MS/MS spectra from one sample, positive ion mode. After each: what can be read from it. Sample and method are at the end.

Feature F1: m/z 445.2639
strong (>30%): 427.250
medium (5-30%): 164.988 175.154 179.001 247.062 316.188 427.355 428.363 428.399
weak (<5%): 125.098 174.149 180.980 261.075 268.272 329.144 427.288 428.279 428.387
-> Formula candidates: C23H41O6S+ (score 0.14, explains 44%). RT 273 s.

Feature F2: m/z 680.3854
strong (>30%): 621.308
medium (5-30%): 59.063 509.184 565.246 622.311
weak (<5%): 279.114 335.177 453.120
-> Formula candidates: C32H58NO14+ (score 0.24, explains 77%). RT 281 s.

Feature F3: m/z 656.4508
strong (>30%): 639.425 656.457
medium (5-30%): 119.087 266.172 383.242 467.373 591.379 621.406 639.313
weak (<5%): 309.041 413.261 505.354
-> Precursor loses NH3 to 639.425. Small ions: 119.087 C9H11+. RT 294 s.

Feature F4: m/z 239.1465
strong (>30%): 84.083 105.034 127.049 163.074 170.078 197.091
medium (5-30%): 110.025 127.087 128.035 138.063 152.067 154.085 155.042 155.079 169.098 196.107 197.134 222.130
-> Unassigned. RT 308 s.

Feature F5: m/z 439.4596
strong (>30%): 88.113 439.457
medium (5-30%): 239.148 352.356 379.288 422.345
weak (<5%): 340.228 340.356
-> Small ions: 88.113 C5H14N+. Formula candidates: C28H59N2O+ (score 0.17, explains 37%). RT 309 s.

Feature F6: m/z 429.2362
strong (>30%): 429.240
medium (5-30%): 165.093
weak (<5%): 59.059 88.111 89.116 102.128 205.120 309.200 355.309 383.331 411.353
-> Small ions: 102.128 C6H16N+, 88.111 C5H14N+. RT 319 s.

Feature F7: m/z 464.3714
strong (>30%): 74.098 447.345 [C28H47O4+] 464.375 [C28H50NO4+ (precursor)]
medium (5-30%): 71.088 88.114 149.023 [C8H5O3+] 289.180 417.323 [C26H43NO3+•] 429.308
weak (<5%): 85.103 99.119 167.033 [C8H7O4+] 307.185 307.198 343.007 381.220 391.281 423.328
-> Ion formula probably C28H50NO4+. Confidence 0.76. RT 320 s.

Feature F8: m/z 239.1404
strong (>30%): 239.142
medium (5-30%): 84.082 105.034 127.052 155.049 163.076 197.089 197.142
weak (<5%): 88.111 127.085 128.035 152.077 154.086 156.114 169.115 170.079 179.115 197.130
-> Precursor loses C2H2O to 197.130. Small ions: 128.035 C5H6NO3+, 88.111 C5H14N+. RT 324 s.

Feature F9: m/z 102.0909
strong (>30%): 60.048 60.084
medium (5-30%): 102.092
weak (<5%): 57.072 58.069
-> Ion formula probably C5H12NO+. RT 334 s.

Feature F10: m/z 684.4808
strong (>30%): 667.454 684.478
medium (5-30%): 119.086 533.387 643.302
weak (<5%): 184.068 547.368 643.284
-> Precursor loses NH3 to 667.454. Small ions: 119.086 C9H11+. RT 337 s.

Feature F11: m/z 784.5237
strong (>30%): 219.174 [C15H23O+]
medium (5-30%): 184.072 [C7H10N3O3+]
-> [M+H]+ of C48H69N3O6; best candidate, uncertain: Irganox 3114, CC(C)(C)c1cc(Cn2c(=O)n(Cc3cc(C(C)(C)C)c(O)c(C(C)(C)C)c3)c(=O)n(Cc3cc(C(C)(C)C)c(O)c(C(C)(C)C)c3)c2=O)cc(C(C)(C)C)c1O. Confidence 0.60. RT 340 s.
Chance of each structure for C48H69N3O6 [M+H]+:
  Irganox 3114, CC(C)(C)c1cc(Cn2c(=O)n(Cc3cc(C(C)(C)C)c(O)c(C(C)(C)C)c3)c(=O)n(Cc3cc(C(C)(C)C)c(O)c(C(C)(C)C)c3)c2=O)cc(C(C)(C)C)c1O 0.60
  CC(C)(C)c1cc(Cn2c(=O)n(Cc3cc(C(C)(C)C)c(O)c(C(C)(C)C)c3)c(=O)n(Cc3ccc(C(C)(C)C)c(O)c3C(C)(C)C)c2=O)cc(C(C)(C)C)c1O 0.03
  not listed 0.37

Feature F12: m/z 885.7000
strong (>30%): 784.580 [C44H83NO8P+]
medium (5-30%): 184.073 [C5H15NO4P+] 785.583 885.698 [C50H98N2O8P+ (precursor)]
-> Likely the lipid PC 42:3 (C50H94NO8P, [M+NH4]+). Confidence 0.85. RT 382 s.

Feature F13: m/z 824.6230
strong (>30%): 184.074 [C5H15NO4P+] 766.572 [C44H81NO7P+]
medium (5-30%): 185.077 737.577
-> Ion formula probably C47H87NO8P+. RT 389 s.

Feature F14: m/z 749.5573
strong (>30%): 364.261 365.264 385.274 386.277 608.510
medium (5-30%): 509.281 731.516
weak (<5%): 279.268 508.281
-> Formula candidates: C43H78N2O6P+ (score 0.09, explains 88%). RT 390 s.

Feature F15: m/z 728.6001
strong (>30%): 587.536 [C39H71O3+]
medium (5-30%): 548.537 [C36H70NO2+] 710.590 [C42H80NO7+]
weak (<5%): 236.238 264.269 337.274 338.276 339.280
-> C42H82NO8+; most likely C42H81NO8 as [M+H]+. No structure assigned. Likely class: Sphingolipids. This scan alone may not settle the call. Confidence 0.81. RT 408 s.

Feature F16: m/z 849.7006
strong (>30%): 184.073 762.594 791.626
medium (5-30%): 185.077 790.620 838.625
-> Composition C47H98N2O8P+; not identified further. RT 428 s.

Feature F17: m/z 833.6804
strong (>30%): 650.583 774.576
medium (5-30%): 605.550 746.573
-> Ion formula probably C47H95NO8P+. The selected precursor is its M+1 isotope peak. RT 438 s.

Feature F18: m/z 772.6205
strong (>30%): 772.617 [C44H87NO7P+ (precursor)]
medium (5-30%): 184.073 [C5H15NO4P+] 631.563 [C41H75O4+]
weak (<5%): 504.342 [C26H51NO6P+]
-> Likely the lipid PC O-36:2 (C44H86NO7P, [M+H]+). Confidence 0.82. RT 450 s.

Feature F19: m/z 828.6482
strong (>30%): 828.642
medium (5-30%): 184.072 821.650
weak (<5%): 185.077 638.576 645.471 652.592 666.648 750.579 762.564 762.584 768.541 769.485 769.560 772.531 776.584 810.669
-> Ion formula probably C47H91NO8P+. RT 453 s.

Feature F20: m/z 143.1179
strong (>30%): 59.063 101.108 [C5H13N2+] 143.118 [C7H15N2O+ (precursor)]
medium (5-30%): 60.047 84.081 [C5H10N+] 102.092 [C5H12NO+]
weak (<5%): 61.068 101.037 102.104
-> C7H15N2O+; most likely C7H14N2O as [M+H]+. No structure assigned. Confidence 0.83. RT 469 s.

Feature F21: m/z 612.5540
strong (>30%): 577.517 [C37H69O4+]
medium (5-30%): 313.274 [C19H37O3+] 339.290 [C21H39O3+] 612.554 [C37H74NO5+ (precursor)]
weak (<5%): 595.529 [C37H71O5+]
-> C37H74NO5+; most likely C37H70O5 as [M+NH4]+. No structure assigned. Likely class: Glycerolipids. Confidence 0.90. RT 479 s.

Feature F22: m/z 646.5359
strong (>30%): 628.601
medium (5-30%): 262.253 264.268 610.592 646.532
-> Ion formula probably C38H73NNaO5+. This ion alone may not settle the call. Much of the strong signal is not assigned to this ion. RT 482 s.

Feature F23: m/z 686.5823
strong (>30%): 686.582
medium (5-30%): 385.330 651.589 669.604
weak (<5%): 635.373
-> Composition C42H81KNO3+; not identified further. This ion alone may not settle the call. RT 508 s.

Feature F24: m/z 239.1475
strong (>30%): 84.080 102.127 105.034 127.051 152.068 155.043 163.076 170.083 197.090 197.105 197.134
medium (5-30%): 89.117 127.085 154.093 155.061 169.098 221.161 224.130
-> Small ions: 102.127 C6H16N+, 84.080 C5H10N+. RT 520 s.

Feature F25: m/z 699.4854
strong (>30%): 370.354 699.492 [C37H73NaO8P+ (precursor)]
medium (5-30%): 369.351 579.532 [C35H72NaO4+] 601.513 [C37H70NaO4+]
weak (<5%): 161.130 295.227 [C18H31O3+] 371.356 372.362 646.557 664.574 682.570
-> Ion formula probably C37H73NaO8P+. Likely class: Glycerophospholipids. Confidence 0.83. RT 523 s.

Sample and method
Sample origin: Homo sapiens
This injection: clinical group: scleroderma, high risk, borderline pulmonary pressures; treatment: peak exercise; material: plasma; method: reversed-phase LC-MS, positive mode, QTOF
Dataset: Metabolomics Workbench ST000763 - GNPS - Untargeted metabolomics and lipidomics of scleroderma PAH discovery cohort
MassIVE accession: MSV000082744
